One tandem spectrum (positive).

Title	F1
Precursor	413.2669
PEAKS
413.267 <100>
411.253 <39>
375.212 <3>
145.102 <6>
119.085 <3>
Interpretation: The ion is C24H38NaO4+. Observed at 5.6 min.

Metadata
Source: Acinonyx jubatus
Instrument: maXis
Preparation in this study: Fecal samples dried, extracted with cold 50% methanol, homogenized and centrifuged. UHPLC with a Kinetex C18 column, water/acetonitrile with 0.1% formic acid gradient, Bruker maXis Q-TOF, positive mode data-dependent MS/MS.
Treatment: diet transition phase 2
Extract: 50% methanol
Method: C18 UHPLC, maXis Q-TOF, positive mode
Material: feces
Study: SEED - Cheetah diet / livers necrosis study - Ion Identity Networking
Tags: cheetah, liver, diet, food, fecal
MassIVE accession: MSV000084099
